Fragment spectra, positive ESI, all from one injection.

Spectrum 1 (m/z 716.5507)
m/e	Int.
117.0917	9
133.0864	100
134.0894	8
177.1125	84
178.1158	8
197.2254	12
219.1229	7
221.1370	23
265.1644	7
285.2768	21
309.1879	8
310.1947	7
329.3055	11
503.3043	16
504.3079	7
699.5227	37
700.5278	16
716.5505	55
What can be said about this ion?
C36H78NO12+; most likely C36H74O12 as [M+NH4]+. No structure assigned. Likely class: Organooxygen compounds. Estimated probability 0.86. It comes off at 9.3 min.
Structure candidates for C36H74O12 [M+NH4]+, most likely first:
  CCCCCCCCCCCCCCOCCOCCOCCOCCOCCOCCOCCOCCOCCOCCOCCO: 43%
  not listed: 57%
Fragment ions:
  716.5505: C36H78NO12+ precursor
  699.5227: C36H75O12+
  503.3043: C22H47O12+
  329.3055: C20H41O3+
  285.2768: C18H37O2+
  265.1644: C12H25O6+
  221.1370: C10H21O5+
  219.1229: C10H19O5+
  197.2254: C14H29+
  177.1125: C8H17O4+
  117.0917: C6H13O2+

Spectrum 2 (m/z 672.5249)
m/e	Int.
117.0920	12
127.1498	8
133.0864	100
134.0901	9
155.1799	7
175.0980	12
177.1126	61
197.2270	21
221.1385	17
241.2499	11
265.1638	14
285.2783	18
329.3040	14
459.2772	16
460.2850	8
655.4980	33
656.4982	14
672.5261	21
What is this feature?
[M+NH4]+ of C34H70O11; a weak lead is CCCCCCCCCCCCCCOCCOCCOCCOCCOCCOCCOCCOCCOCCOCCO or something close to it. Likely class: Organooxygen compounds. Estimated probability 0.51. It comes off at 9.3 min.
Structure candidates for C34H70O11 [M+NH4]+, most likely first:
  CCCCCCCCCCCCCCOCCOCCOCCOCCOCCOCCOCCOCCOCCOCCO: 51%
  not listed: 49%
Fragment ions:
  672.5261: C34H74NO11+ precursor
  656.4982: C33H70NO11+
  655.4980: C34H71O11+
  459.2772: C20H43O11+
  329.3040: C20H41O3+
  285.2783: C18H37O2+
  265.1638: C12H25O6+
  241.2499: C16H33O+
  221.1385: C10H21O5+
  197.2270: C14H29+
  177.1126: C8H17O4+
  175.0980: C8H15O4+
  155.1799: C11H23+
  127.1498: C9H19+
  117.0920: C6H13O2+

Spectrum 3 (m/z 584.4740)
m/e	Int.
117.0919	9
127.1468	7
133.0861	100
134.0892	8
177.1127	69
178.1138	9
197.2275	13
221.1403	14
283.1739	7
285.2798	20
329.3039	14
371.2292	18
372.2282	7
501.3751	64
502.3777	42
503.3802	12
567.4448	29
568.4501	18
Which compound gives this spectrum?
[M+NH4]+ of C30H62O9; a weak lead is CCCCCCCCCCCCCCOCCOCCOCCOCCOCCOCCOCCOCCO or something close to it. Likely class: Organooxygen compounds. Estimated probability 0.51. It comes off at 9.4 min.
Structure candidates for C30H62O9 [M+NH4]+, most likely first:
  CCCCCCCCCCCCCCOCCOCCOCCOCCOCCOCCOCCOCCO: 41%
  not listed: 59%
Fragment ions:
  567.4448: C30H63O9+
  371.2292: C16H35O9+
  285.2798: C18H37O2+
  283.1739: C12H27O7+
  197.2275: C14H29+
  177.1127: C8H17O4+
  127.1468: C9H19+
  117.0919: C6H13O2+

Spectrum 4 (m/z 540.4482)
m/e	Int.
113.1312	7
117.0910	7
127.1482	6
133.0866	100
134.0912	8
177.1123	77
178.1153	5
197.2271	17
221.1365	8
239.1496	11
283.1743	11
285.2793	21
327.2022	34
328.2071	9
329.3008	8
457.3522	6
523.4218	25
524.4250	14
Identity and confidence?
C28H62NO8+; most likely C28H58O8 as [M+NH4]+. No structure assigned. This scan alone may not settle the call. Estimated probability 0.83. It comes off at 9.4 min.
Structure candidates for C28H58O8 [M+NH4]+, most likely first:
  CCCCCCCCCCCCCCOCCOCCOCCOCCOCCOCCOCCO: 39%
  not listed: 61%
Fragment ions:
  523.4218: C28H59O8+
  327.2022: C14H31O8+
  285.2793: C18H37O2+
  283.1743: C12H27O7+
  239.1496: C10H23O6+
  197.2271: C14H29+
  127.1482: C9H19+
  117.0910: C6H13O2+
  113.1312: C8H17+

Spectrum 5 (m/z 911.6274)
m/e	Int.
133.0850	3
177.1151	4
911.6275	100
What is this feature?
Composition C45H92NaO16+; not identified further. This ion alone may not settle the call. It comes off at 9.6 min.

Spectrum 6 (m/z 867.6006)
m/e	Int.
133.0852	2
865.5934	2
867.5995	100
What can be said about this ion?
[M+Na]+ of C43H88O15; a weak lead is CCCCCCCCCCCCCCCOCCOCCOCCOCCOCCOCCOCCOCCOCCOCCOCCOCCOCCOCCO or something close to it. This scan alone may not settle the call. Estimated probability 0.52. It comes off at 9.6 min.
Structure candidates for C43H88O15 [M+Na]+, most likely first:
  CCCCCCCCCCCCCCCOCCOCCOCCOCCOCCOCCOCCOCCOCCOCCOCCOCCOCCOCCO: 52%
  not listed: 48%

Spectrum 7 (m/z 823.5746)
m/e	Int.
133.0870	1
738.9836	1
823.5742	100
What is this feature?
C41H84NaO14+; most likely C41H84O14 as [M+Na]+. No structure assigned. Likely class: Organooxygen compounds. This ion alone may not settle the call. Estimated probability 0.84. It comes off at 9.7 min.

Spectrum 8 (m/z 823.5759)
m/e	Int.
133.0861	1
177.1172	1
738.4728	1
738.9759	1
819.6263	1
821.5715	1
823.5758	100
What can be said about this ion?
Ion formula probably C41H84NaO14+. This ion alone may not settle the call. It comes off at 9.7 min.

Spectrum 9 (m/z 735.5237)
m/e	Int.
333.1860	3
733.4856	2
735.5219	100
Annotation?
Composition C37H76NaO12+; not identified further. This ion alone may not settle the call. It comes off at 9.7 min.

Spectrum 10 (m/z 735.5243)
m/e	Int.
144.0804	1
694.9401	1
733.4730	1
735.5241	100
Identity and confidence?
Composition C37H76NaO12+; not identified further. This ion alone may not settle the call. It comes off at 9.7 min.

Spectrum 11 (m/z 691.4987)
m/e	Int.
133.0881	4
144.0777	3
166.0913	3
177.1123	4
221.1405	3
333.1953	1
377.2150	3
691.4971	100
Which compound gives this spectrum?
C35H72NaO11+; most likely C35H72O11 as [M+Na]+. No structure assigned. Likely class: Organooxygen compounds. Estimated probability 0.80. It comes off at 9.7 min.
Structure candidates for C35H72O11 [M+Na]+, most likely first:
  CCCCCCCCCCCCCCCOCCOCCOCCOCCOCCOCCOCCOCCOCCOCCO: 45%
  CCCCCCCCCCCCCOCCOCCOCCOCCOCCOCCOCCOCCOCCOCCOCC: 9%
  CCCCCCCCCCCCOCC(C)OCC(C)OCC(C)OCCOCCOCCOCCOCCOCCOCCO: 5%
  not listed: 41%
Fragment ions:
  691.4971: C35H72NaO11+ precursor
  221.1405: C10H21O5+
  177.1123: C8H17O4+

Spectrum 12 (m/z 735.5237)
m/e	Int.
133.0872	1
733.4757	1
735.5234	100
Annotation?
Composition C37H76NaO12+; not identified further. This ion alone may not settle the call. It comes off at 9.7 min.

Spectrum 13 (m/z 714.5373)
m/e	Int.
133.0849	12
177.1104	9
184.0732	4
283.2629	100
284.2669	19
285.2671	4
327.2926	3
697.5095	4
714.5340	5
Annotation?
[M+NH4]+ of C36H72O12; probably CCCCCCCCCCCCCCCC(=O)OCCOCCOCCOCCOCCOCCOCCOCCOCCOCCO or a near isomer. Likely class: Fatty Acyls. Estimated probability 0.73. It comes off at 9.8 min.
Structure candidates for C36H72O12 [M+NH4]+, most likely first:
  CCCCCCCCCCCCCCCC(=O)OCCOCCOCCOCCOCCOCCOCCOCCOCCOCCO: 73%
  not listed: 27%
Fragment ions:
  714.5340: C36H76NO12+ precursor
  697.5095: C36H73O12+
  283.2629: C18H35O2+
  177.1104: C8H17O4+

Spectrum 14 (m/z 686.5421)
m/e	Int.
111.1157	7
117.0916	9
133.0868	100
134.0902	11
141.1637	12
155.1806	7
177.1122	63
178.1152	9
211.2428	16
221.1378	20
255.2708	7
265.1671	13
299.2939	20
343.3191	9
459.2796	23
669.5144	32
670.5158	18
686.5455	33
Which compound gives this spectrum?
C35H76NO11+; most likely C35H72O11 as [M+NH4]+. No structure assigned. This scan alone may not settle the call. Estimated probability 0.77. It comes off at 9.8 min.
Structure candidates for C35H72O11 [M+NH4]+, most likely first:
  CCCCCCCCCCCCCCCOCCOCCOCCOCCOCCOCCOCCOCCOCCOCCO: 33%
  not listed: 67%
Fragment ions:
  686.5455: C35H76NO11+ precursor
  670.5158: C34H72NO11+
  669.5144: C35H73O11+
  459.2796: C20H43O11+
  343.3191: C21H43O3+
  299.2939: C19H39O2+
  255.2708: C17H35O+
  221.1378: C10H21O5+
  211.2428: C15H31+
  177.1122: C8H17O4+
  155.1806: C11H23+
  141.1637: C10H21+
  117.0916: C6H13O2+
  111.1157: C8H15+

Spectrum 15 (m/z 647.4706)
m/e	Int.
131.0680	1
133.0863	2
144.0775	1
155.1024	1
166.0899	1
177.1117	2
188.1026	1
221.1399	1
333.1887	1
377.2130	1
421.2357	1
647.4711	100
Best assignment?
C33H68NaO10+; most likely C33H68O10 as [M+Na]+. No structure assigned. Estimated probability 0.76. It comes off at 9.8 min.
Structure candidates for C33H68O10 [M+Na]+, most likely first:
  CCCCCCCCCCCCCCCOCCOCCOCCOCCOCCOCCOCCOCCOCCO: 39%
  CCCCCCCCCCCCCOCCOCCOCCOCCOCCOCCOCCOCCOCCOCC: 12%
  CCCCCCCCCCCCOCC(C)OCC(C)OCC(C)OCCOCCOCCOCCOCCOCCO: 5%
  not listed: 44%
Fragment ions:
  647.4711: C33H68NaO10+ precursor
  421.2357: C18H38NaO9+
  377.2130: C16H34NaO8+
  221.1399: C10H21O5+
  177.1117: C8H17O4+
  155.1024: C7H16NaO2+

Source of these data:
Species named by the depositors: Homo sapiens
Acquired on: maXis
Run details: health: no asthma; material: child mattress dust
Study: Mattress Dust
